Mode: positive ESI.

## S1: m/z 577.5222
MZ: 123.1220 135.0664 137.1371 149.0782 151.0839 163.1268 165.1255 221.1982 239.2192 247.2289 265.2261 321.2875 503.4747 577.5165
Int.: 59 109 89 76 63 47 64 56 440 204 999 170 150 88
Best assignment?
Composition C37H69O4+; not identified further. A better scan would help confirm this. Much of the strong signal is not assigned to this ion. Elutes at 1261 s.

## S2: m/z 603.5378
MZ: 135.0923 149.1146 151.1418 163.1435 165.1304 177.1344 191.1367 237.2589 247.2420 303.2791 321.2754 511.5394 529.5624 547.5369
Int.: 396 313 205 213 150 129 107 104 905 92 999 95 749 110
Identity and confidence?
Tentative composition C39H71O4+. Much of the strong signal is not assigned to this ion. Elutes at 1267 s.

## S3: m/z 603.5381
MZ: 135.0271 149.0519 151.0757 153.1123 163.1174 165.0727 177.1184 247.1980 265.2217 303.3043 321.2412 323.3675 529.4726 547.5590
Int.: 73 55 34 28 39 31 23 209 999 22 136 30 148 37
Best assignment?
Tentative composition C39H71O4+. Much of the strong signal is not assigned to this ion. Elutes at 1274 s.

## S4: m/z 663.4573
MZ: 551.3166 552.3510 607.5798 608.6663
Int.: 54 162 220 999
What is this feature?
Composition C42H64O4P+; not identified further. A better scan would help confirm this. Much of the strong signal is not assigned to this ion. Elutes at 1281 s.

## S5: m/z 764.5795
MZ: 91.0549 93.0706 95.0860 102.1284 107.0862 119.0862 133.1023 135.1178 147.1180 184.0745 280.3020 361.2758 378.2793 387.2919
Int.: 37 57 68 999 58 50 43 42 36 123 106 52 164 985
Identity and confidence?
Low-mass fragments fit 107.0862 C8H11+, 102.1284 C6H16N+, 95.0860 C7H11+, 93.0706 C7H9+. Elutes at 1281 s.

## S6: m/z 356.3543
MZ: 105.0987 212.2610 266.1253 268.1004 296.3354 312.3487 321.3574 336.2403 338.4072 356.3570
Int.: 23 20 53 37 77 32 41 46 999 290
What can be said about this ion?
Tentative composition C22H46NO2+. Much of the strong signal is not assigned to this ion. Elutes at 1286 s.

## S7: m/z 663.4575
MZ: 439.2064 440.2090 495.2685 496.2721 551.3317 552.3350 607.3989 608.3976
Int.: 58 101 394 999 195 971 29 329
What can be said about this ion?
[M+H]+ of C42H63O4P, probably Tris(2,4-di-tert-butylphenyl)phosphate, CC(C)(C)c1ccc(OP(=O)(Oc2ccc(C(C)(C)C)cc2C(C)(C)C)Oc2ccc(C(C)(C)C)cc2C(C)(C)C)c(C(C)(C)C)c1. Elutes at 1289 s.

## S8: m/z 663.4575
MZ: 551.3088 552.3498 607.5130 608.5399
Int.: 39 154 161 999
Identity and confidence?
Composition C42H64O4P+; not identified further. A better scan would help confirm this. Much of the strong signal is not assigned to this ion. Elutes at 1290 s.

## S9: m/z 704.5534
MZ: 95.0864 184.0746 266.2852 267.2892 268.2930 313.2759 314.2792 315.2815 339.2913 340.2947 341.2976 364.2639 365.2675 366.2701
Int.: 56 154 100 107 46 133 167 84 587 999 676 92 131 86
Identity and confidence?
Tentative composition C39H77NO7P+. What was isolated is the M+2 isotope of that ion. Elutes at 1314 s.

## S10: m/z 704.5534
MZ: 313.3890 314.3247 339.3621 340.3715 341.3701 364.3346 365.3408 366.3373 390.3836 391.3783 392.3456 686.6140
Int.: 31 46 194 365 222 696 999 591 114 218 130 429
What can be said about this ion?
Tentative composition C39H77NO7P+. What was isolated is the M+2 isotope of that ion. Elutes at 1314 s.

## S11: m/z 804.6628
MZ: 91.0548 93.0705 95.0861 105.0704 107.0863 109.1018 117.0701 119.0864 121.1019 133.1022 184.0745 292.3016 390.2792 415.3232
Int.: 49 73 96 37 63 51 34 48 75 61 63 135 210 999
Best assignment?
Low-mass fragments fit 133.1022 C10H13+, 121.1019 C9H13+, 109.1018 C8H13+, 107.0863 C8H11+, 95.0861 C7H11+, 93.0705 C7H9+. Elutes at 1314 s.

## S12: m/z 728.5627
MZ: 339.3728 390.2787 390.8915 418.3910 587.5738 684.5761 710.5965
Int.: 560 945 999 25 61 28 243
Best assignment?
Tentative composition C41H79NO7P+. Much of the strong signal is not assigned to this ion. Elutes at 1316 s.

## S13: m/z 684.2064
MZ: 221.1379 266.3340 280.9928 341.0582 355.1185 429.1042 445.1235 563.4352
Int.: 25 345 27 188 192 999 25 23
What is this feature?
Reads as siloxane background ion. A better scan would help confirm this. Elutes at 1318 s.

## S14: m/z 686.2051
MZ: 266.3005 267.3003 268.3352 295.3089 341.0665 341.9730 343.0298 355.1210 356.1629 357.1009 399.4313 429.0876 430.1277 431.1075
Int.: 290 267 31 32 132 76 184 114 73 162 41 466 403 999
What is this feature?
Reads as siloxane background ion. A better scan would help confirm this. Elutes at 1320 s.

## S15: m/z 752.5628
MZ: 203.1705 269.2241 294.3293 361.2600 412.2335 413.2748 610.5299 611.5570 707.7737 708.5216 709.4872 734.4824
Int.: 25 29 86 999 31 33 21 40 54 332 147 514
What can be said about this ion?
Tentative composition C43H79NO7P+. Elutes at 1321 s.

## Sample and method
Organism: Homo sapiens
Instrument: LTQ Orbitrap Velos
Run details: time: 48 h; strain: HEK293T; treatment: viral protein E plasmid; material: cells
Project: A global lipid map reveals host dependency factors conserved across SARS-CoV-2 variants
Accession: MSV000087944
